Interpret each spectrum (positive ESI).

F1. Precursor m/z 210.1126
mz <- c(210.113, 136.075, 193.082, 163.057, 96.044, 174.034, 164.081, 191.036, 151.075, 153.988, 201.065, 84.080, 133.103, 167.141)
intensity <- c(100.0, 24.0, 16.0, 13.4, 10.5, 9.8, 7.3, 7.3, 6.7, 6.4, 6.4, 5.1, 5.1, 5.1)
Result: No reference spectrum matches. Formula: undetermined. Fragments with one fitting formula: 151.075 C9H11O2+, 136.075 C8H10NO+, 96.044 C5H6NO+, 84.080 C5H10N+. Commonly read as 136.075 (tyrosine immonium), 84.080 (lysine or pipecolate immonium), though other structures fit. Retention time: 107 s.

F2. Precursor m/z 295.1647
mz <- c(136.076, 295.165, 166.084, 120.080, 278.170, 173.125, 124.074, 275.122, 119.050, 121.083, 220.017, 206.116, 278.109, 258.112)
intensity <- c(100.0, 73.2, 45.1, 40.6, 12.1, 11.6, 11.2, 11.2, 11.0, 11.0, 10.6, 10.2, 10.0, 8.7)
ann <- c("C8H10NO+", "C15H23N2O4+ precursor", NA, "C8H10N+", NA, NA, "C7H10NO+", NA, "C8H7O+", NA, NA, "C12H16NO2+ loss of C3H7NO2", NA, NA)
Result: [M+H]+ of C15H22N2O4; a weak lead is H-Tyr-Leu-OH, CC(C)CC(NC(=O)C(N)Cc1ccc(O)cc1)C(=O)O or something close to it. Class: Carboxylic acids and derivatives. Retention time: 108 s.
Structure candidates for C15H22N2O4 [M+H]+, most likely first: H-Tyr-Leu-OH, CC(C)CC(NC(=O)C(N)Cc1ccc(O)cc1)C(=O)O: 16%; H-Tyr-Ile-OH, CCC(C)C(NC(=O)C(N)Cc1ccc(O)cc1)C(=O)O: 5%; other: 79%

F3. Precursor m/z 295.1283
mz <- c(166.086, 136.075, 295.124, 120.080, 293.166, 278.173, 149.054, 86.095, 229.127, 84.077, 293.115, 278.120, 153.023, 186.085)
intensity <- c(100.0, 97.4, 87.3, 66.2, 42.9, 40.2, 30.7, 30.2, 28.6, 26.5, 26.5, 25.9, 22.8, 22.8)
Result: [M+H]+ of C14H18N2O5; a weak lead is Glutamylphenylalanine, NC(CCC(=O)NC(Cc1ccccc1)C(=O)O)C(=O)O or something close to it. Retention time: 110 s.

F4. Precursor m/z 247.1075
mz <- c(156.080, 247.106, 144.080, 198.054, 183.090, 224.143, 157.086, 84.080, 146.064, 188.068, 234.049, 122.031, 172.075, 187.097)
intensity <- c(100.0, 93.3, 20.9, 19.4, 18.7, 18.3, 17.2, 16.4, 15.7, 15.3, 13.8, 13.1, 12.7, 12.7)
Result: Ion formula C13H15N2O3+; adduct and structure open. Retention time: 108 s.

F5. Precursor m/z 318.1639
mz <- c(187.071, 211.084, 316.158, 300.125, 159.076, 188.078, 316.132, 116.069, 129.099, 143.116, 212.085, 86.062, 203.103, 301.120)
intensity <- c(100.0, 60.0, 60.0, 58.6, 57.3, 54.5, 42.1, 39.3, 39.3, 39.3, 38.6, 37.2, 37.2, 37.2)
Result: Best ion formula, uncertain: C13H24N3O6+. This spectrum alone may not be enough to confirm it. Retention time: 98 s.

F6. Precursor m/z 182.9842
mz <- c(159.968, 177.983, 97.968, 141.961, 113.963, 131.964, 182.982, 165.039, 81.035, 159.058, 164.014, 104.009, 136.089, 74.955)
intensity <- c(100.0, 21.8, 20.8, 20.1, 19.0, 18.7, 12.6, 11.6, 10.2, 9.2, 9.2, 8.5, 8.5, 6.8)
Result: Likely inorganic or metal-containing ion. Retention time: 116 s.

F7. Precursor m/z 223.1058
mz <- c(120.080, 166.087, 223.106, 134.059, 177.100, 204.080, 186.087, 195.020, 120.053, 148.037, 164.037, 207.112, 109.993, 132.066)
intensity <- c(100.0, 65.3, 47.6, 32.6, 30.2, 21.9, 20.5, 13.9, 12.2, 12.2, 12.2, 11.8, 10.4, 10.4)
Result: Ion formula C11H15N2O3+; adduct and structure open. This scan alone may not settle the call. Retention time: 99 s.

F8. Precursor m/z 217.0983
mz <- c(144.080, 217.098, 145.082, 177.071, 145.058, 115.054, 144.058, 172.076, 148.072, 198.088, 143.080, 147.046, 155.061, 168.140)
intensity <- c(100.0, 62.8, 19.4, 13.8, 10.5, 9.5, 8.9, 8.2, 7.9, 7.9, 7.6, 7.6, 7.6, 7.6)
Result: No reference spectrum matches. Formula: undetermined. Fragments with one fitting formula: 115.054 C9H7+. Retention time: 112 s.

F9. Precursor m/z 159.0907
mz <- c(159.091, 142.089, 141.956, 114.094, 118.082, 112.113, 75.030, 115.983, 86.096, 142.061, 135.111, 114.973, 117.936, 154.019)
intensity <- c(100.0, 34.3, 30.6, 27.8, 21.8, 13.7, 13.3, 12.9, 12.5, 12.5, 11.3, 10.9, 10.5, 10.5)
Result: Best ion formula, uncertain: C10H11N2+. This scan alone may not settle the call. Some main peaks are unassigned, so the spectrum may be mixed. Retention time: 100 s.

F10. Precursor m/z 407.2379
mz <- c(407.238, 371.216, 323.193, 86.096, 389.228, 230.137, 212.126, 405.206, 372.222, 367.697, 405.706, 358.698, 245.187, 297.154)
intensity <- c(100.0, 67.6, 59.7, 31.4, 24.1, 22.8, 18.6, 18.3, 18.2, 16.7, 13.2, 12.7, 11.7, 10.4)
ann <- c("C18H35N2O8+ precursor", "C18H31N2O6+ loss of 2 H2O", NA, "C5H12N+", "C18H33N2O7+ loss of H2O", "C11H20NO4+", NA, NA, NA, NA, NA, NA, NA, "C12H25O8+")
Result: Best ion formula, uncertain: C18H35N2O8+. Retention time: 122 s.

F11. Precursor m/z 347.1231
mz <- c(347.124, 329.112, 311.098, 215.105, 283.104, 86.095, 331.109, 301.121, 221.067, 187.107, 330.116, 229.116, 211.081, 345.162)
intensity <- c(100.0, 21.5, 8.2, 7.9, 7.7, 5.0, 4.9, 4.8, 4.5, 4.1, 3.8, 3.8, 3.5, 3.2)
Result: Likely formula C17H18N2O6 ([M+H]+, ion C17H19N2O6+). Retention time: 121 s.

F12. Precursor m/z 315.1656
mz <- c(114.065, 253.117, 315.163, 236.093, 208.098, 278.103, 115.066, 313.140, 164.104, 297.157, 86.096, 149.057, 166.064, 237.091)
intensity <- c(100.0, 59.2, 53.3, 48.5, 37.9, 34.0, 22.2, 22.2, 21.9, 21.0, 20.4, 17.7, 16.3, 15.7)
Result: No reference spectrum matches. Formula: undetermined. Fragments with one fitting formula: 114.065 C4H8N3O+, 86.096 C5H12N+. Commonly read as 86.096 (leucine or isoleucine immonium), though other structures fit. Retention time: 124 s.

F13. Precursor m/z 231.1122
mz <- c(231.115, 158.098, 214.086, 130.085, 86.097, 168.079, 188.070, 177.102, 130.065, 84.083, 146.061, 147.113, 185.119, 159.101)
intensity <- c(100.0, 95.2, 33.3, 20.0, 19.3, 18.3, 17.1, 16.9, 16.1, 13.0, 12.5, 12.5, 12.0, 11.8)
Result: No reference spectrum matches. Formula: undetermined. Mass differences fit NH3 to 214.086. Fragments with one fitting formula: 130.065 C9H8N+, 86.097 C5H12N+. Commonly read as 130.065 (indole methylene), 86.097 (leucine or isoleucine immonium), though other structures fit. Retention time: 117 s.

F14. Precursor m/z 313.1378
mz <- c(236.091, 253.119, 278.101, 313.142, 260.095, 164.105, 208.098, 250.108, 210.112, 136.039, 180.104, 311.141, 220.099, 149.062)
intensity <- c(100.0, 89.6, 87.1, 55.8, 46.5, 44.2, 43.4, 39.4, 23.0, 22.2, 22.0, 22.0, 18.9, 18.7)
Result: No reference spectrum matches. Formula: undetermined. Mass differences fit H2O + NH3 to 278.101. Retention time: 125 s.

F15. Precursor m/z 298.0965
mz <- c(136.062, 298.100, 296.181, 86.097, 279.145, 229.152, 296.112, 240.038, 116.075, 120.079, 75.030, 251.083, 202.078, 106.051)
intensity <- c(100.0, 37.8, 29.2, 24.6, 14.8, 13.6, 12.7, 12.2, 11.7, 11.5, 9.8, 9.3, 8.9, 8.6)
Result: [M+H]+ of C11H15N5O3S; best candidate, uncertain: 5'-methylthioadenosine, CSCC1OC(n2cnc3c(N)ncnc32)C(O)C1O. Retention time: 102 s.

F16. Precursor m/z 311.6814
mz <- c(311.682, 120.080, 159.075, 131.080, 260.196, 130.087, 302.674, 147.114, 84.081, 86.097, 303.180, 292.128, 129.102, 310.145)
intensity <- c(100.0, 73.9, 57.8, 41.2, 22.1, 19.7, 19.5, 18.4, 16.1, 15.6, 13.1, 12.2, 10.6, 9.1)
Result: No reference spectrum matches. Formula: undetermined. Fragments with one fitting formula: 84.081 C5H10N+. Commonly read as 84.081 (lysine or pipecolate immonium), though other structures fit. Retention time: 118 s.

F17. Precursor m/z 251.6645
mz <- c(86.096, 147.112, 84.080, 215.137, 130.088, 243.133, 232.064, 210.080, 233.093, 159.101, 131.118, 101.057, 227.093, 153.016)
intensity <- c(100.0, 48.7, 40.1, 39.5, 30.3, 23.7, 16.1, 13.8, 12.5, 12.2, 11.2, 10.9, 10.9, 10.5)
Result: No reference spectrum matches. Formula: undetermined. Retention time: 105 s.

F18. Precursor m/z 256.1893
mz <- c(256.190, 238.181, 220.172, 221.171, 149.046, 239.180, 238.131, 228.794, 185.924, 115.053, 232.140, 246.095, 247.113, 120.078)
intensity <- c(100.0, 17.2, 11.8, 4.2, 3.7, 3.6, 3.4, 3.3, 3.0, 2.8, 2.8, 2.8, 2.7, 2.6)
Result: Ion formula C14H26NO3+; adduct and structure open. This scan alone may not settle the call. Retention time: 117 s.

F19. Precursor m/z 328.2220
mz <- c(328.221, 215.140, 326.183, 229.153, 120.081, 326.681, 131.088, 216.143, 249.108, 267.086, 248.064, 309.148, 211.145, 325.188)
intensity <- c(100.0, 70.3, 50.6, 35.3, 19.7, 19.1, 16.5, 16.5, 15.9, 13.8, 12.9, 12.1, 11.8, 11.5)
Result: Ion formula C16H30N3O4+; adduct and structure open. This scan alone may not settle the call. Retention time: 122 s.

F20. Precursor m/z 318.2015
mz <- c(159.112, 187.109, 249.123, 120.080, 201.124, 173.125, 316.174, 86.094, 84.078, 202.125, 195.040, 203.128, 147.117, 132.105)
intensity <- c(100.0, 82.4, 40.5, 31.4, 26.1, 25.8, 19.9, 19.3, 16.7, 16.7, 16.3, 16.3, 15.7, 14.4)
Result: Ion formula C14H28N3O5+; adduct and structure open. This scan alone may not settle the call. Retention time: 120 s.

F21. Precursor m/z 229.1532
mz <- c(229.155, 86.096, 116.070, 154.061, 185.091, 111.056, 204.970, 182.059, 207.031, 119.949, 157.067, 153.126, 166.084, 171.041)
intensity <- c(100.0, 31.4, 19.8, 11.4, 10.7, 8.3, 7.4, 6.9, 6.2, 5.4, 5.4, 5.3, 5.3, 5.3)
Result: Ion formula C11H21N2O3+; adduct and structure open. This scan alone may not settle the call. Retention time: 96 s.

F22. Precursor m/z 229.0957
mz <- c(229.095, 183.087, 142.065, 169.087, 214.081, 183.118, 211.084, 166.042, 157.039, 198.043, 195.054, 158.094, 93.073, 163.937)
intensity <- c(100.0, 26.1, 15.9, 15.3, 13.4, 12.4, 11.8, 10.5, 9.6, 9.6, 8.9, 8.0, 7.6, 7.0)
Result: Best ion formula, uncertain: C13H13N2O2+. This spectrum alone may not be enough to confirm it. Retention time: 124 s.

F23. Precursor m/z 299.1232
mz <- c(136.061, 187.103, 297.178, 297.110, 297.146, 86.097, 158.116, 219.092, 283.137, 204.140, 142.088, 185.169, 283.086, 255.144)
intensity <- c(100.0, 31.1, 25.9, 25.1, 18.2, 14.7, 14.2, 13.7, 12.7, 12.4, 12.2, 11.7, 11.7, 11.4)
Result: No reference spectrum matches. Formula: undetermined. Fragments with one fitting formula: 86.097 C5H12N+. Retention time: 101 s.

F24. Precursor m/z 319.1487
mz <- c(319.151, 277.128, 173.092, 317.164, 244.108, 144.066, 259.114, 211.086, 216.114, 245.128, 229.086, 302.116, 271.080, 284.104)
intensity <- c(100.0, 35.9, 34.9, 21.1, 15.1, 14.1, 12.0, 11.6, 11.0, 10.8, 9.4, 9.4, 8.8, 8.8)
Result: Best ion formula, uncertain: C14H19N6O3+. This scan alone may not settle the call. Retention time: 107 s.

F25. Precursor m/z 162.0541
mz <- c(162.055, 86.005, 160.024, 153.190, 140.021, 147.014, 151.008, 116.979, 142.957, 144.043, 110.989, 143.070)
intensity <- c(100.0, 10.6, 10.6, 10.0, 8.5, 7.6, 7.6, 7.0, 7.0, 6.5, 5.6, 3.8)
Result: Best ion formula, uncertain: C9H8NO2+. Possibly formed in the source. Retention time: 114 s.

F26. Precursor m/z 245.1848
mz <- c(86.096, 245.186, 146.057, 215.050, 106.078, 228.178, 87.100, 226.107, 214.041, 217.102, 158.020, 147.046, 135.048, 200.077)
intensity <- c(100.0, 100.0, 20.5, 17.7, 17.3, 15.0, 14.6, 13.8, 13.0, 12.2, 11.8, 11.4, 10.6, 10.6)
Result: Best ion formula, uncertain: C12H25N2O3+. Retention time: 118 s.

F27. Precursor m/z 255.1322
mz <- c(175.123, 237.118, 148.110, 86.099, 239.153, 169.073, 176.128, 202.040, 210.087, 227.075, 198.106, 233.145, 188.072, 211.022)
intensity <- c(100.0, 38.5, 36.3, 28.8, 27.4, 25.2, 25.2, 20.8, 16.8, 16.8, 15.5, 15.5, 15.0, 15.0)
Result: Best ion formula, uncertain: C12H19N2O4+. This scan alone may not settle the call. Retention time: 98 s.

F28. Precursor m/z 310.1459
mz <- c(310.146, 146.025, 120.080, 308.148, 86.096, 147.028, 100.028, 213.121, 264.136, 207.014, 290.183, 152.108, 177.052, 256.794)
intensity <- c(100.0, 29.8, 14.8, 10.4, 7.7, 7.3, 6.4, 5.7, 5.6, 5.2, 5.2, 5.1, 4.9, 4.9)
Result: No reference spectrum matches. Formula: undetermined. Fragments with one fitting formula: 120.080 C8H10N+, 86.096 C5H12N+. Commonly read as 120.080 (phenylalanine immonium), 86.096 (leucine or isoleucine immonium), though other structures fit. Retention time: 115 s.

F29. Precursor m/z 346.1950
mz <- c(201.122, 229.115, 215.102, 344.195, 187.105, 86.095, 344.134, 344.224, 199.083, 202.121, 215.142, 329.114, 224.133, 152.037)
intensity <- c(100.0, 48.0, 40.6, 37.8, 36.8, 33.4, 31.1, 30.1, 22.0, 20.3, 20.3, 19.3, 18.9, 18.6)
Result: Best ion formula, uncertain: C15H28N3O6+. This scan alone may not settle the call. Retention time: 124 s.

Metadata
Species: Mus musculus
MS platform: maXis
Treatment: control with PIC
Material: feces
Data set: CalTech murine model autism study
Keywords: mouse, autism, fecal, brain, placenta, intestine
